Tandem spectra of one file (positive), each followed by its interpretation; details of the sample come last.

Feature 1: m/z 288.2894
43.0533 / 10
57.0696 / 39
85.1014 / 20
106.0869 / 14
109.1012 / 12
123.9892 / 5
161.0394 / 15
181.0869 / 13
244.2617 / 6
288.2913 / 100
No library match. No formula scored well. Small ions: 85.1014 C6H13+, 57.0696 C4H9+. Retention 60.5 min.

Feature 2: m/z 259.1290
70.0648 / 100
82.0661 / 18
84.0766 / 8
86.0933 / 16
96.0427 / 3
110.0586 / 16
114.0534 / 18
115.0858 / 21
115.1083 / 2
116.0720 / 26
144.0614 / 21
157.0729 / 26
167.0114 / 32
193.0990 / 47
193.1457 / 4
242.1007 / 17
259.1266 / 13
Tentative composition C11H19N2O5+. Another ion of the same compound would help confirm this. Retention 60.4 min.

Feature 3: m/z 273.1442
43.0172 / 6 C2H3O+
55.0538 / 19 C4H7+
56.0485 / 16 C3H6N+
58.0665 / 6
69.0699 / 5 C5H9+
80.0479 / 3
84.0807 / 100 C5H10N+ (C7H11NO5 lost)
84.1151 / 2
96.0777 / 3
107.0476 / 14
110.0581 / 13
111.0427 / 19
128.0706 / 41 C6H10NO2+ (C6H11NO3 lost)
129.8347 / 7
130.0813 / 14
132.0744 / 6
146.0922 / 9
150.0916 / 8 C9H12NO+ (C3H9NO4 lost)
162.0905 / 10 C10H12NO+ (C2H9NO4 lost)
164.1031 / 3
165.8635 / 2
180.1030 / 16
183.1056 / 2
225.1221 / 27 C11H17N2O3+ (CH4O2 lost)
231.1283 / 11
239.0898 / 7
255.2071 / 7
256.2559 / 5
Likely formula C12H20N2O5 ([M+H]+, ion C12H21N2O5+). Likely class: Carboxylic acids and derivatives. Retention 60.3 min.

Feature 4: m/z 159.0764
42.0338 / 53 C2H4N+ (C4H7NO3 lost)
44.0498 / 22 C2H6N+ (C4H5NO3 lost)
45.0330 / 16 C2H5O+ (C4H6N2O2 lost)
56.0499 / 100 C3H6N+ (C3H5NO3 lost)
56.0775 / 3
58.0641 / 24 C3H8N+ (C3H3NO3 lost)
59.0107 / 9
60.0447 / 10 C2H6NO+ (C4H5NO2 lost)
70.0631 / 10
71.0689 / 11
72.0449 / 7 C3H6NO+ (C3H5NO2 lost)
72.0805 / 17 C4H10N+ (C2HNO3 lost)
73.0272 / 7
74.0598 / 27 C3H8NO+ (C3H3NO2 lost)
86.0226 / 12 C3H4NO2+ (C3H7NO lost)
86.0596 / 60 C4H8NO+ (C2H3NO2 lost)
88.0388 / 39 C3H6NO2+ (C3H5NO lost)
102.0537 / 34
111.9536 / 19
113.0730 / 10
114.0551 / 16 C5H8NO2+ (CH3NO lost)
129.0648 / 83 C5H9N2O2+ (CH2O lost)
130.0439 / 5
132.0652 / 9 C5H10NO3+ (HCN lost)
142.0645 / 6
144.0916 / 3
Likely formula C6H10N2O3 ([M+H]+, ion C6H11N2O3+). Retention 60.4 min.

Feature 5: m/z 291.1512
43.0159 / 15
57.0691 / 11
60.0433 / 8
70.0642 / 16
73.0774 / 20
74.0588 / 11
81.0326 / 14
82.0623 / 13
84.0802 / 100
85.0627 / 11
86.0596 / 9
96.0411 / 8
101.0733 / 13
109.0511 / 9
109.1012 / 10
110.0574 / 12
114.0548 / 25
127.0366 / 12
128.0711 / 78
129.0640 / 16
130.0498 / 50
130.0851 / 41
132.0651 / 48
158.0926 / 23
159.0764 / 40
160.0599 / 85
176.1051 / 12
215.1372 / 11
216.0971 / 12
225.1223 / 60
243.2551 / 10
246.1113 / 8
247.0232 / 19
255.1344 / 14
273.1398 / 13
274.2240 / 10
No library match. No formula scored well. Losses from the precursor: H2O to 273.1398. Small ions: 109.1012 C8H13+, 86.0596 C4H8NO+, 84.0802 C5H10N+. Retention 60.3 min.

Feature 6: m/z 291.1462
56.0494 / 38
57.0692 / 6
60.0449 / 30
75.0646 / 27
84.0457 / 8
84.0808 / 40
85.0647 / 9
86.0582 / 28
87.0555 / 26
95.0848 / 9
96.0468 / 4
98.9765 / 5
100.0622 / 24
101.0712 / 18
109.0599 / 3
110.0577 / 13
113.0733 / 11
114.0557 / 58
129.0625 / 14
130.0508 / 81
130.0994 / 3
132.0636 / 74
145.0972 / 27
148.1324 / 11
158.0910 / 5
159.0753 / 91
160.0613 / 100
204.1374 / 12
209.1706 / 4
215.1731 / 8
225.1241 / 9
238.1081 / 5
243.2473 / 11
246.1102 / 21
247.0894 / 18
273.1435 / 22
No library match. No formula scored well. Small ions: 148.1324 C7H18NO2+, 145.0972 C6H13N2O2+, 101.0712 C4H9N2O+, 95.0848 C7H11+, 87.0555 C3H7N2O+, 85.0647 C5H9O+, 84.0808 C5H10N+, 60.0449 C2H6NO+, 57.0692 C4H9+, 56.0494 C3H6N+. Retention 60.5 min.

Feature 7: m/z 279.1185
45.0336 / 25 C2H5O+
56.0489 / 8 C3H6N+
60.0459 / 23
72.0803 / 9 C4H10N+
74.0603 / 15 C3H8NO+
86.0560 / 3
88.0352 / 7
102.0544 / 16 C4H8NO2+ (C6H11NO5 lost)
118.0854 / 64 C5H12NO2+ (C5H7NO5 lost)
128.0718 / 14
132.0643 / 49
146.0809 / 100 C6H12NO3+ (piece *CCN(CCO)CC(=O)O)
160.0601 / 50 C6H10NO4+ (piece *CCN(CC(=O)O)CC(=O)O)
219.1757 / 8
221.1279 / 9
233.1749 / 11
251.1016 / 13
Likely Hydroxyethylethylenediaminetriacetic acid, O=C(O)CN(CCO)CCN(CC(=O)O)CC(=O)O (C10H18N2O7, [M+H]+). Retention 60.5 min.
Chance of each structure for C10H18N2O7 [M+H]+: Hydroxyethylethylenediaminetriacetic acid, O=C(O)CN(CCO)CCN(CC(=O)O)CC(=O)O: 0.78 | other: 0.22

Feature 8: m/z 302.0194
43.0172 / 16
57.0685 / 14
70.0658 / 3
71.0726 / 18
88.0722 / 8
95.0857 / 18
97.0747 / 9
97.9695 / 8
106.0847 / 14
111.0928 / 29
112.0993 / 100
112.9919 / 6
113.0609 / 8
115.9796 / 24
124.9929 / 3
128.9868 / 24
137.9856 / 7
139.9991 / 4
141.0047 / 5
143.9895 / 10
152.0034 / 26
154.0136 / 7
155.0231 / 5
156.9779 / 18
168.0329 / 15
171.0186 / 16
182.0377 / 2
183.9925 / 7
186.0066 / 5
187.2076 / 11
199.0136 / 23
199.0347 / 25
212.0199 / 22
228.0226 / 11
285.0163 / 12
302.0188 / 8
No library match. No formula scored well. Small ions: 154.0136 C6H4NO4+, 95.0857 C7H11+, 43.0172 C2H3O+. Retention 60.6 min.

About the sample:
Sample origin: Homo sapiens
MS platform: 6545 Q-TOF LC/MS
Dose: 10 uL injection
Study: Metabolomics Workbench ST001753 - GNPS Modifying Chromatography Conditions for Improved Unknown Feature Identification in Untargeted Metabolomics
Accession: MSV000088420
